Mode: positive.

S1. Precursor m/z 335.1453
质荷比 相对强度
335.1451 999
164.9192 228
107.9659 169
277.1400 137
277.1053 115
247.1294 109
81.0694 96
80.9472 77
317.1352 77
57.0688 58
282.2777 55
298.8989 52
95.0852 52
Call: Best ion formula, uncertain: C16H24NaO6+. Retention time: 12.2 min.

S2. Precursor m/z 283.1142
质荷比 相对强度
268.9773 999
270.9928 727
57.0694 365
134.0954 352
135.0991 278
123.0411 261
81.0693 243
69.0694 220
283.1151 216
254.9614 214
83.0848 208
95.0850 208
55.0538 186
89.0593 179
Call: Best ion formula, uncertain: C12H20NaO6+. Another ion of the same compound would help confirm this. Confidence 0.68. Retention time: 12.2 min.
Peak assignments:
  55.0538 = C4H7+
  57.0694 = C4H9+
  69.0694 = C5H9+
  81.0693 = C6H9+
  83.0848 = C6H11+
  89.0593 = C4H9O2+ (loss of C8H11NaO4)
  95.0850 = C7H11+ (loss of C5H9NaO6)
  123.0411 = C5H8NaO2+ (loss of C7H12O4)
  283.1151 = C12H20NaO6+ (precursor)

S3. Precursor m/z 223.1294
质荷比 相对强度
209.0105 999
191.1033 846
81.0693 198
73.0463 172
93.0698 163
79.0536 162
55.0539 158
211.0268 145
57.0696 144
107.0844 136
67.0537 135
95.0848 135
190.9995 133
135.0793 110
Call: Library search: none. No confident formula. Neutral losses: CH4O to 191.1033. Small ions: 95.0848 C7H11+, 81.0693 C6H9+, 67.0537 C5H7+, 57.0696 C4H9+, 55.0539 C4H7+. Retention time: 12.1 min.

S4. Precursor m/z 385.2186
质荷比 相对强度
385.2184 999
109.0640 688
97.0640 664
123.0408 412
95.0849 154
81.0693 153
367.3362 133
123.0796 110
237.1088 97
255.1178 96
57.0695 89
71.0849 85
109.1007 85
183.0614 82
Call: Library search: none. Tentative formulas, best first: C18H34NaO7+ (score 0.22, explains 88%). Small ions: 123.0796 C8H11O+, 109.1007 C8H13+, 109.0640 C7H9O+, 97.0640 C6H9O+, 95.0849 C7H11+, 81.0693 C6H9+, 71.0849 C5H11+, 57.0695 C4H9+. Retention time: 12.3 min.

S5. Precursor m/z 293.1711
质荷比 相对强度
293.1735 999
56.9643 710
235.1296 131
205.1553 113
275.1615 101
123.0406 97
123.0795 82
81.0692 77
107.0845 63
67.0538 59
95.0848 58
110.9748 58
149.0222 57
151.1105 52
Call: Best ion formula, uncertain: C17H25O4+. Retention time: 12.5 min.

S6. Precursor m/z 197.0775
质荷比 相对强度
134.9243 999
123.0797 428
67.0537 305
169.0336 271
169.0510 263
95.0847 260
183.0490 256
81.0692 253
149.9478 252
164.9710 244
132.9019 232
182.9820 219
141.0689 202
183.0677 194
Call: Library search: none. No confident formula. Small ions: 95.0847 C7H11+, 81.0692 C6H9+, 67.0537 C5H7+. Retention time: 12.2 min.

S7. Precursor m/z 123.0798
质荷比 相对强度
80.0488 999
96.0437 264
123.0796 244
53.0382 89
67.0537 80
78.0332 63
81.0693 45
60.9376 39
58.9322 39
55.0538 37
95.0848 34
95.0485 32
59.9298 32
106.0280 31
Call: Best ion formula, uncertain: C8H11O+. This scan alone may not settle the call. Retention time: 12.2 min.

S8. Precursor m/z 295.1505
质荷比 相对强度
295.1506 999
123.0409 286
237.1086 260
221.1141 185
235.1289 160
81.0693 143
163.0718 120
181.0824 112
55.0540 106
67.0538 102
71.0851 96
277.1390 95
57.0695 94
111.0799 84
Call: Best ion formula, uncertain: C14H24NaO5+. Confidence 0.51. Retention time: 12.3 min.
Peak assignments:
  55.0540 = C4H7+
  57.0695 = C4H9+
  67.0538 = C5H7+
  71.0851 = C5H11+
  81.0693 = C6H9+
  111.0799 = C7H11O+ (loss of C7H13NaO4)
  123.0409 = C5H8NaO2+ (loss of C9H16O3)
  163.0718 = C8H12NaO2+ (loss of C6H12O3)
  181.0824 = C8H14NaO3+ (loss of C6H10O2)
  221.1141 = C11H18NaO3+ (loss of C3H6O2)
  235.1289 = C12H20NaO3+ (loss of C2H4O2)
  237.1086 = C11H18NaO4+ (loss of C3H6O)
  277.1390 = C14H22NaO4+ (loss of H2O)
  295.1506 = C14H24NaO5+ (precursor)

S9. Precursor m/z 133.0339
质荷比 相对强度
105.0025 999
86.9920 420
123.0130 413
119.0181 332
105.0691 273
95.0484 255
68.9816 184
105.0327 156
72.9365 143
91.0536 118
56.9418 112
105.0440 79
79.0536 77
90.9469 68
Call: Likely magnesium adduct ion: MgC3H9O4+. Confidence 0.97. Retention time: 12.2 min.

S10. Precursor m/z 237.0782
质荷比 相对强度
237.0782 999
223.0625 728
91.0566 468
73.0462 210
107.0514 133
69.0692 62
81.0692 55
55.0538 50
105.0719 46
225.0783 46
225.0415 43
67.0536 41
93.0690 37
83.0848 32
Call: Reads as siloxane background ion. Confidence 0.95. Retention time: 12.1 min.

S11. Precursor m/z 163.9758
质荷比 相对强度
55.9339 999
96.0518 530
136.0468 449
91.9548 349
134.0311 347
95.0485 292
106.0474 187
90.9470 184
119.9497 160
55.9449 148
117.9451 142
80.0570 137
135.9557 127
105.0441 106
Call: Reads as inorganic or metal-containing ion. Confidence 0.80. Retention time: 12.2 min.

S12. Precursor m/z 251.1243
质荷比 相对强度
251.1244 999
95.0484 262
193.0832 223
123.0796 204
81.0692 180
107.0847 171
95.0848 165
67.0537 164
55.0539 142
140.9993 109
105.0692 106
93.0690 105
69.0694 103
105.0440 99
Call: Best ion formula, uncertain: C12H20NaO4+. This spectrum alone may not be enough to confirm it. Confidence 0.54. Retention time: 12.4 min.
Peak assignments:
  55.0539 = C4H7+ (loss of C8H13NaO4)
  67.0537 = C5H7+ (loss of C7H13NaO4)
  69.0694 = C5H9+ (loss of C7H11NaO4)
  81.0692 = C6H9+ (loss of C6H11NaO4)
  93.0690 = C7H9+ (loss of C5H11NaO4)
  95.0484 = C6H7O+ (loss of C6H13NaO3)
  95.0848 = C7H11+ (loss of C5H9NaO4)
  105.0692 = C8H9+ (loss of C4H11NaO4)
  107.0847 = C8H11+ (loss of C4H9NaO4)
  123.0796 = C8H11O+ (loss of C4H9NaO3)
  251.1244 = C12H20NaO4+ (precursor)

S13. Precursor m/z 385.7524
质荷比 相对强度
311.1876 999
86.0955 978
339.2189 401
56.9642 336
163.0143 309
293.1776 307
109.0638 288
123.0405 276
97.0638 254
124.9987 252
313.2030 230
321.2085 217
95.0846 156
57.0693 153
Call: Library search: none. No confident formula. Small ions: 109.0638 C7H9O+, 97.0638 C6H9O+, 95.0846 C7H11+, 86.0955 C5H12N+, 57.0693 C4H9+. Retention time: 12.4 min.

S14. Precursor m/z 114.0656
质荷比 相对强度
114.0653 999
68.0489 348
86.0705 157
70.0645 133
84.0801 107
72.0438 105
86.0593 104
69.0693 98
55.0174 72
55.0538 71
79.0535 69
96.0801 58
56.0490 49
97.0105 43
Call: C4H8N3O+; most likely C4H7N3O as [M+H]+. No structure assigned. Retention time: 12.1 min.

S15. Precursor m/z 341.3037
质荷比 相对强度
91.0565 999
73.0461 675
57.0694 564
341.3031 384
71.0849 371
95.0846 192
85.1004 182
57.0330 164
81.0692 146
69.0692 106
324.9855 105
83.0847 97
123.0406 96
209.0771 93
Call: Ion formula C21H41O3+; adduct and structure open. Retention time: 12.3 min.

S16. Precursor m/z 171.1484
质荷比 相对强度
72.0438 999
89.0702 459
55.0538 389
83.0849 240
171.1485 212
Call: C9H19N2O+; most likely C9H18N2O as [M+H]+. No structure assigned. Confidence 0.89. Retention time: 12.1 min.
Ranked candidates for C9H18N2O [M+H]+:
  3-Cyclohexyl-1,1-dimethylurea, CN(C)C(=O)NC1CCCCC1, p=0.28
  none of these, p=0.72
Peak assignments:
  55.0538 = C4H7+ (loss of C5H12N2O)
  72.0438 = C3H6NO+ (loss of C6H13N)
  83.0849 = C6H11+ (loss of C3H8N2O)
  89.0702 = C3H9N2O+ (loss of C6H10)
  171.1485 = C9H19N2O+ (precursor)

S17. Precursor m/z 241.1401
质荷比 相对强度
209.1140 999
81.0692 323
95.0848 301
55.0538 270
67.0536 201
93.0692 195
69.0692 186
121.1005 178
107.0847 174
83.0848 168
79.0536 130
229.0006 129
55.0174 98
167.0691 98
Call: C11H22NaO4+; most likely C11H22O4 as [M+Na]+. No structure assigned. Confidence 0.73. Retention time: 12.5 min.
Peak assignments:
  55.0174 = C3H3O+ (loss of C8H19NaO3)
  55.0538 = C4H7+ (loss of C7H15NaO4)
  67.0536 = C5H7+ (loss of C6H15NaO4)
  69.0692 = C5H9+ (loss of C6H13NaO4)
  79.0536 = C6H7+ (loss of C5H15NaO4)
  81.0692 = C6H9+ (loss of C5H13NaO4)
  83.0848 = C6H11+ (loss of C5H11NaO4)
  93.0692 = C7H9+ (loss of C4H13NaO4)
  95.0848 = C7H11+ (loss of C4H11NaO4)
  107.0847 = C8H11+ (loss of C3H11NaO4)
  121.1005 = C9H13+ (loss of C2H9NaO4)
  209.1140 = C10H18NaO3+ (loss of CH4O)

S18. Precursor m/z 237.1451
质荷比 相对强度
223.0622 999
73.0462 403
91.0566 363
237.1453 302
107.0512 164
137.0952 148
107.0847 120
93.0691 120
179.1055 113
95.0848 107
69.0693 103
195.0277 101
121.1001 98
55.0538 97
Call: Reads as siloxane background ion. Confidence 0.95. Retention time: 12.5 min.

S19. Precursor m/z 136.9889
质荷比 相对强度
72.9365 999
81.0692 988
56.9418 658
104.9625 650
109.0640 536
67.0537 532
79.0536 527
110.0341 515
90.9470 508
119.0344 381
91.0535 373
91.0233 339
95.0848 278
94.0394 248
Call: Likely iron adduct ion: FeC2H9O3+. This scan alone may not settle the call. Confidence 0.95. Retention time: 12.1 min.

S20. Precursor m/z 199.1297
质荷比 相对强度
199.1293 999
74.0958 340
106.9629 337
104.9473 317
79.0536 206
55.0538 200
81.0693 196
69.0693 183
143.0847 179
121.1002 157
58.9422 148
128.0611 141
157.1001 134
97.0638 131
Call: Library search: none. No confident formula. Small ions: 74.0958 C4H12N+. Retention time: 12.3 min.

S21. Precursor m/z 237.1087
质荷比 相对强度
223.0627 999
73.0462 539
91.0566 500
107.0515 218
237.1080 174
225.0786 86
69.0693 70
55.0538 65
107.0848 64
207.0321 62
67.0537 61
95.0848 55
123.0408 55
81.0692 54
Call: Reads as siloxane background ion. Confidence 0.95. Retention time: 12.3 min.

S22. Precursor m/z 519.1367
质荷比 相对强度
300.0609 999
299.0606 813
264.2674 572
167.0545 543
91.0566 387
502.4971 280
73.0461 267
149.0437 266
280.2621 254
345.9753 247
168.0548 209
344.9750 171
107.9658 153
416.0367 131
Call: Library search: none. No confident formula. Small ions: 168.0548 C10H6N3+, 149.0437 C5H9O5+. Retention time: 12.1 min.

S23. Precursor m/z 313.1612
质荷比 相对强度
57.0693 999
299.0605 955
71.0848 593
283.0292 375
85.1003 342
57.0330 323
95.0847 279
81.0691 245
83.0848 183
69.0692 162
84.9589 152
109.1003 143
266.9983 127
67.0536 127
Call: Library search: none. No confident formula. Small ions: 109.1003 C8H13+, 95.0847 C7H11+, 85.1003 C6H13+, 83.0848 C6H11+, 81.0691 C6H9+, 71.0848 C5H11+, 69.0692 C5H9+, 67.0536 C5H7+, 57.0693 C4H9+, 57.0330 C3H5O+. Retention time: 12.0 min.

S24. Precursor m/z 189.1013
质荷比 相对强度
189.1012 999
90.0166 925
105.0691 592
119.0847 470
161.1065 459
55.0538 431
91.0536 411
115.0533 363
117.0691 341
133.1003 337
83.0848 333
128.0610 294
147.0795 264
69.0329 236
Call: Best ion formula, uncertain: C11H13N2O+. This scan alone may not settle the call. Confidence 0.87. Retention time: 12.4 min.
Peak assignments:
  55.0538 = C4H7+ (loss of C7H6N2O)
  69.0329 = C4H5O+ (loss of C7H8N2)
  91.0536 = C7H7+ (loss of C4H6N2O)
  105.0691 = C8H9+ (loss of C3H4N2O)
  115.0533 = C9H7+ (loss of C2H6N2O)
  117.0691 = C9H9+ (loss of C2H4N2O)
  119.0847 = C9H11+ (loss of C2H2N2O)
  128.0610 = C10H8+•
  133.1003 = C10H13+ (loss of CN2O)
  147.0795 = C10H11O+ (loss of CH2N2)
  161.1065 = C10H13N2+ (loss of CO)
  189.1012 = C11H13N2O+ (precursor)

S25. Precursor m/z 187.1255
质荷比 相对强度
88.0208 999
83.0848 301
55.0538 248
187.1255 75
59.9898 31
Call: [M+H]+ of C9H18N2S, probably 3-cyclohexyl-1,1-dimethylthiourea, CN(C)C(=S)NC1CCCCC1. Confidence 0.74. Retention time: 12.4 min.
Ranked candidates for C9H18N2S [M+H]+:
  3-cyclohexyl-1,1-dimethylthiourea, CN(C)C(=S)NC1CCCCC1, p=0.74
  none of these, p=0.26
Peak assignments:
  55.0538 = C4H7+ (loss of C5H12N2S)
  83.0848 = C6H11+ from *C1CCCCC1
  88.0208 = C3H6NS+ (loss of C6H13N)
  187.1255 = C9H19N2S+ (precursor)

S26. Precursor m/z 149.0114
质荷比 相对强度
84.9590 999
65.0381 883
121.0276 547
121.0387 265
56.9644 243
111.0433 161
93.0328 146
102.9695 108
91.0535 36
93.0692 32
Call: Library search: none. No confident formula. Neutral losses: C2H6O to 102.9695. Retention time: 12.4 min.

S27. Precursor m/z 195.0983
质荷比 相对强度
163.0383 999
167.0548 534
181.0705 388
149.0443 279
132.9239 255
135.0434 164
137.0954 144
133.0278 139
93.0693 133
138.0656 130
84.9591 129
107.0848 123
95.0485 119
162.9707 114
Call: Best ion formula, uncertain: C9H16NaO3+. Possibly formed in the source. Much of the strong signal is not assigned to this ion. Retention time: 12.3 min.

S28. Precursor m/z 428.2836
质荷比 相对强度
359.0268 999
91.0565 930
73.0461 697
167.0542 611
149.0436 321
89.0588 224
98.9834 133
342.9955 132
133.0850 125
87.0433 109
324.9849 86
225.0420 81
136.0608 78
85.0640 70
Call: Reads as siloxane background ion. Confidence 0.95. Retention time: 12.2 min.

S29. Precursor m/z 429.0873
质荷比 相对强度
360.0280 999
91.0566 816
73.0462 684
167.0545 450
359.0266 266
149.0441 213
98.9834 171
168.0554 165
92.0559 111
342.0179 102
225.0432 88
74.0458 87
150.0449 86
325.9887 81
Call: Reads as siloxane background ion. This scan alone may not settle the call. Confidence 0.93. Retention time: 12.0 min.

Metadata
Acquired on: Orbitrap Fusion Lumos
Run type: blank
Method: C18 HSS T3, positive mode
Title: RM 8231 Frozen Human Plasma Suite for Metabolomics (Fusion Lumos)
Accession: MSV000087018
